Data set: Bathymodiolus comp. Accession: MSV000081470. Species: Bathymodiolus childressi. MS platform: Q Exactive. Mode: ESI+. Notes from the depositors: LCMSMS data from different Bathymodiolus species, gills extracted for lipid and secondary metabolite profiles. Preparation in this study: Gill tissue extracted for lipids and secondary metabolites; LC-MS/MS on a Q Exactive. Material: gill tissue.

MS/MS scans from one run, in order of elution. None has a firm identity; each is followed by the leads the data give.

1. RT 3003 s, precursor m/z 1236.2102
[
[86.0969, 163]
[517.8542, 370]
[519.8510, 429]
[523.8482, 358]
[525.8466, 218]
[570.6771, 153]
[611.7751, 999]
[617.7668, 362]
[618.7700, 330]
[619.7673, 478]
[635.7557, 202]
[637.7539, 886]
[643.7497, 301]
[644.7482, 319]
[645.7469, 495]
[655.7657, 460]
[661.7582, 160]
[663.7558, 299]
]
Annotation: Small ions: 86.0969 C5H12N+.

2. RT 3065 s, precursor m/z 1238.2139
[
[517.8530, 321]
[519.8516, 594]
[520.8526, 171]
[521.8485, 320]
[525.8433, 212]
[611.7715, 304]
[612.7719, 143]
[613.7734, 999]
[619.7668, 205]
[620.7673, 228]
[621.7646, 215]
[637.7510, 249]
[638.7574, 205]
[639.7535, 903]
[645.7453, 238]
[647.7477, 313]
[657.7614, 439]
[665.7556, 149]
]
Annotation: No confident match or formula.

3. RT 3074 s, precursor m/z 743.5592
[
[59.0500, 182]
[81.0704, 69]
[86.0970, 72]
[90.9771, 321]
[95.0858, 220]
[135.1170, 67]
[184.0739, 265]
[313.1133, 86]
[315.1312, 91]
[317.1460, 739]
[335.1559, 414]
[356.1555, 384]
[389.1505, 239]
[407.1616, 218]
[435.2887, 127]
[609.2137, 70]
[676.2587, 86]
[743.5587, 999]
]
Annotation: Small ions: 135.1170 C10H15+, 95.0858 C7H11+, 86.0970 C5H12N+, 81.0704 C6H9+.

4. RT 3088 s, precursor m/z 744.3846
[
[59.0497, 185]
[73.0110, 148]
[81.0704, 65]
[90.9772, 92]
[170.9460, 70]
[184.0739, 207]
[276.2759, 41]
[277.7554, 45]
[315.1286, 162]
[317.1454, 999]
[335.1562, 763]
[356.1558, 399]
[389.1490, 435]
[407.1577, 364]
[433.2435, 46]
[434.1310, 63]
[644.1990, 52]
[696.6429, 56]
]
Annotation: Small ions: 81.0704 C6H9+, 59.0497 C3H7O+.

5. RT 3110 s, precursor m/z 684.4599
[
[67.0549, 213] [C5H7+]
[81.0705, 480] [C6H9+]
[86.0968, 137] [C5H12N+]
[90.9773, 112]
[93.0703, 146] [C7H9+]
[95.0860, 693] [C7H11+]
[109.1015, 411] [C8H13+]
[121.1013, 188] [C9H13+]
[122.0272, 112]
[123.1171, 159] [C9H15+]
[133.1012, 131] [C10H13+]
[135.1169, 188] [C10H15+]
[184.0735, 208] [C5H15NO4P+]
[235.2060, 159] [C16H27O+]
[359.0285, 137]
[498.2975, 126]
[543.4417, 999] [C35H59O4+ (loss of C2H8NO4P)]
[544.4454, 133]
]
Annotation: Best ion formula, uncertain: C37H67NO8P+. (p = 0.83)

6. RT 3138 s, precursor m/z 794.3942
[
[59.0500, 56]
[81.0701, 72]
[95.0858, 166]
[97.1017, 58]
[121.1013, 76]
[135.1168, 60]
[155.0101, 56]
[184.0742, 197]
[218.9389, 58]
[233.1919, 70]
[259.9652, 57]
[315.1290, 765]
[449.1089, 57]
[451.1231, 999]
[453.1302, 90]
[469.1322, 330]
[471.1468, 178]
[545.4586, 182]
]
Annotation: Small ions: 135.1168 C10H15+, 121.1013 C9H13+, 97.1017 C7H13+, 95.0858 C7H11+, 81.0701 C6H9+.

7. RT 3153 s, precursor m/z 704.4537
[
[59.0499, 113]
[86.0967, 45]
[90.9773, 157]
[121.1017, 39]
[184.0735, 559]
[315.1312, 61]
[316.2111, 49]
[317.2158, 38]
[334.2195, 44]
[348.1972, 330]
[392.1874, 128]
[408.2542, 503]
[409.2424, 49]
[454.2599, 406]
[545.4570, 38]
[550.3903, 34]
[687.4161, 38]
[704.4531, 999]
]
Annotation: Small ions: 121.1017 C9H13+, 86.0967 C5H12N+, 59.0499 C3H7O+.

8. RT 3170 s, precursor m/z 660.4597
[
[57.0707, 116] [C4H9+]
[59.0500, 326] [C3H7O+]
[67.0549, 210] [C5H7+]
[69.0704, 170] [C5H9+]
[71.0863, 99] [C5H11+]
[81.0704, 397] [C6H9+]
[83.0862, 247] [C6H11+]
[93.0705, 100] [C7H9+]
[95.0860, 530] [C7H11+]
[97.1018, 214] [C7H13+]
[109.1015, 318] [C8H13+]
[121.1016, 283] [C9H13+]
[123.1172, 94] [C9H15+]
[135.1172, 261] [C10H15+]
[184.0741, 194] [C5H15NO4P+]
[308.2940, 379]
[519.4462, 999]
[525.6581, 102]
]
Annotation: The ion is C35H67NO8P+. Likely class: Glycerophospholipids. (p = 0.99)
